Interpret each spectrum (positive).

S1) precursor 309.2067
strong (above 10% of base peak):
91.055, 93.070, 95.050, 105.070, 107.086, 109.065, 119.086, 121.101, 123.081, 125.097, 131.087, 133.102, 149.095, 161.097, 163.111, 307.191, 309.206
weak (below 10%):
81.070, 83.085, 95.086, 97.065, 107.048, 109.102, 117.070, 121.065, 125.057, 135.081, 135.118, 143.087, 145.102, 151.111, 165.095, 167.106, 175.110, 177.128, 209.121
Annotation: Tentative composition C18H29O4+. (p = 0.52). Eluted at 319 s.
Annotated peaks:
81.070 C6H9+
83.085 C6H11+
91.055 C7H7+
93.070 C7H9+
95.050 C6H7O+
95.086 C7H11+
97.065 C6H9O+
105.070 C8H9+
107.048 C7H7O+
107.086 C8H11+
109.065 C7H9O+
109.102 C8H13+
117.070 C9H9+ loss of C9H20O4
119.086 C9H11+ loss of C9H18O4
121.065 C8H9O+ loss of C10H20O3
121.101 C9H13+ loss of C9H16O4
123.081 C8H11O+ loss of C10H18O3
125.097 C8H13O+ loss of C10H16O3
131.087 C10H11+ loss of C8H18O4
133.102 C10H13+ loss of C8H16O4
135.081 C9H11O+ loss of C9H18O3
135.118 C10H15+ loss of C8H14O4
143.087 C11H11+ loss of C7H18O4
145.102 C11H13+ loss of C7H16O4
149.095 C10H13O+ loss of C8H16O3
151.111 C10H15O+ loss of C8H14O3
161.097 C11H13O+ loss of C7H16O3
163.111 C11H15O+ loss of C7H14O3
167.106 C10H15O2+ loss of C8H14O2
177.128 C12H17O+ loss of C6H12O3
309.206 C18H29O4+ precursor

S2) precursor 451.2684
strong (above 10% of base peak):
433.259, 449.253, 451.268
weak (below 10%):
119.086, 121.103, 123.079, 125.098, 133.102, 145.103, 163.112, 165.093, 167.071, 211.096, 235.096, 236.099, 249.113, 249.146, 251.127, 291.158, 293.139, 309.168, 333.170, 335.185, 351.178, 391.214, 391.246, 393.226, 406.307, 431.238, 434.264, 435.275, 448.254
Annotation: Tentative composition C23H40NaO7+. A better scan would help confirm this. Eluted at 318 s.

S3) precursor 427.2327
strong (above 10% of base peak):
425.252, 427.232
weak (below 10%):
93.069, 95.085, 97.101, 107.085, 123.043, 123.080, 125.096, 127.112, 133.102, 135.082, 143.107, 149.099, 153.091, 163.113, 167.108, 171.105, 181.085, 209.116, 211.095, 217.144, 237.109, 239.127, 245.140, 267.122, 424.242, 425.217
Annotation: Composition C20H36NaO8+; not identified further. A better scan would help confirm this. Eluted at 317 s.

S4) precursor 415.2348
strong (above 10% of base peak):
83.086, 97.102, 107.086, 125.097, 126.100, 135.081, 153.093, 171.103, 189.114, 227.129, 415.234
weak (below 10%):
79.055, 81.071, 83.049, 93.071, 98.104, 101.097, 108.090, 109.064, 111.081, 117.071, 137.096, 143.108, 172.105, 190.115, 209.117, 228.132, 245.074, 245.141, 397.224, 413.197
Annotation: Tentative composition C21H35O8+. (p = 0.67). Eluted at 326 s.
Annotated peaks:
79.055 C6H7+
81.071 C6H9+
83.086 C6H11+
97.102 C7H13+
107.086 C8H11+
125.097 C8H13O+
135.081 C9H11O+
143.108 C8H15O2+
153.093 C9H13O2+
171.103 C9H15O3+
189.114 C9H17O4+
227.129 C12H19O4+ loss of C9H16O4
245.141 C12H21O5+ loss of C9H14O3
397.224 C21H33O7+ loss of H2O
415.234 C21H35O8+ precursor

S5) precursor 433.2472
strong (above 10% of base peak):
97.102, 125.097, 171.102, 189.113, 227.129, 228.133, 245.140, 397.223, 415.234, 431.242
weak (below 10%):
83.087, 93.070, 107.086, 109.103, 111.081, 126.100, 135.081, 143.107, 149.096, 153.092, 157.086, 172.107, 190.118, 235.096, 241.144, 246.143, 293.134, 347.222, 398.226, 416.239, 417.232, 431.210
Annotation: Tentative composition C21H37O9+. Eluted at 325 s.
Annotated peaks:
83.087 C6H11+
97.102 C7H13+
107.086 C8H11+
125.097 C8H13O+
135.081 C9H11O+
143.107 C8H15O2+
153.092 C9H13O2+
171.102 C9H15O3+
189.113 C9H17O4+
227.129 C12H19O4+
245.140 C12H21O5+ loss of C9H16O4
397.223 C21H33O7+ loss of 2 H2O
415.234 C21H35O8+ loss of H2O

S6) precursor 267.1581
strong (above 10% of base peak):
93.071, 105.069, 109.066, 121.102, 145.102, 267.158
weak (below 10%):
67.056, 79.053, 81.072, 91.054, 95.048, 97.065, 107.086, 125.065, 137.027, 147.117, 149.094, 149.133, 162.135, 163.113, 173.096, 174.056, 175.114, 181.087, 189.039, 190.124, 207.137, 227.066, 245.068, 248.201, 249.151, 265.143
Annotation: Composition C15H23O4+; not identified further. A better scan would help confirm this. (p = 0.96). Eluted at 322 s.
Chance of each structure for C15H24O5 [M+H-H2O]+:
Dihydroartemisinin, CC1CCC2C(C)C(O)OC3OC4(C)CCC1C32OO4 (12%)
not listed (88%)
Annotated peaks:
67.056 C5H7+
79.053 C6H7+ loss of C9H16O4
81.072 C6H9+ loss of C9H14O4
91.054 C7H7+ loss of C8H16O4
93.071 C7H9+ loss of C8H14O4
95.048 C6H7O+ loss of C9H16O3
97.065 C6H9O+ loss of C9H14O3
105.069 C8H9+ loss of C7H14O4
107.086 C8H11+ loss of C7H12O4
109.066 C7H9O+ loss of C8H14O3
121.102 C9H13+ loss of C6H10O4
145.102 C11H13+ loss of C4H10O4
147.117 C11H15+ loss of C4H8O4
149.133 C11H17+ loss of C4H6O4
163.113 C11H15O+ loss of C4H8O3
173.096 C12H13O+ loss of C3H10O3
175.114 C12H15O+ loss of C3H8O3
181.087 C10H13O3+ loss of C5H10O
207.137 C13H19O2+ loss of C2H4O2
249.151 C15H21O3+ loss of H2O
267.158 C15H23O4+ precursor

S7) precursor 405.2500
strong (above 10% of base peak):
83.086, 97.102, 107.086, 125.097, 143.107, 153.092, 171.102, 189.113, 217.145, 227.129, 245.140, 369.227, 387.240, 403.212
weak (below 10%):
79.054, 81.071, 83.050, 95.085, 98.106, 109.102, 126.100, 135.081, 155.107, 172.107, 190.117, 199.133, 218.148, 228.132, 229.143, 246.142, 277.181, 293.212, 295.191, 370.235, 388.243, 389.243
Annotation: Tentative composition C20H37O8+. Eluted at 317 s.
Annotated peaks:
79.054 C6H7+
81.071 C6H9+
83.086 C6H11+
95.085 C7H11+
97.102 C7H13+
107.086 C8H11+
109.102 C8H13+
125.097 C8H13O+
135.081 C9H11O+
143.107 C8H15O2+
153.092 C9H13O2+
171.102 C9H15O3+
189.113 C9H17O4+
199.133 C11H19O3+
217.145 C11H21O4+ loss of C9H16O4
227.129 C12H19O4+ loss of C8H18O4
245.140 C12H21O5+ loss of C8H16O3
369.227 C20H33O6+ loss of 2 H2O
387.240 C20H35O7+ loss of H2O

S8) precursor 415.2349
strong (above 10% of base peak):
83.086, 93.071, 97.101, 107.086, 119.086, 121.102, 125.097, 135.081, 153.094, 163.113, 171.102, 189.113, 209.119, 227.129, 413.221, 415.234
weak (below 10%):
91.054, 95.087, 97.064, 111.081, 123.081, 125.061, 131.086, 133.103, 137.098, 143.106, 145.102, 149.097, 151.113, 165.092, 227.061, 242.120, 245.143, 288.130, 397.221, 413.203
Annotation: Tentative composition C21H35O8+. Eluted at 325 s.
Annotated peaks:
83.086 C6H11+
91.054 C7H7+
93.071 C7H9+
95.087 C7H11+
97.064 C6H9O+
97.101 C7H13+
107.086 C8H11+
111.081 C7H11O+
119.086 C9H11+
121.102 C9H13+
123.081 C8H11O+
125.061 C7H9O2+
125.097 C8H13O+
131.086 C10H11+
133.103 C10H13+
135.081 C9H11O+
137.098 C9H13O+
143.106 C8H15O2+
145.102 C11H13+
149.097 C10H13O+
151.113 C10H15O+
163.113 C11H15O+
165.092 C10H13O2+
171.102 C9H15O3+
189.113 C9H17O4+
209.119 C12H17O3+
227.129 C12H19O4+ loss of C9H16O4
397.221 C21H33O7+ loss of H2O
415.234 C21H35O8+ precursor

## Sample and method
Organism: Homo sapiens
MS platform: maXis
Preparation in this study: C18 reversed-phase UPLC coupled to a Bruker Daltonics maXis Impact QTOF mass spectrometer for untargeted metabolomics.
Study design: Untargeted metabolomics of human fecal and plasma samples, a subset of two larger datasets, matched between the two sample types.
Method: C18 RP-UPLC, Bruker maXis Impact
Data set: ONR Fecal match - ONR Plasma match
Accession: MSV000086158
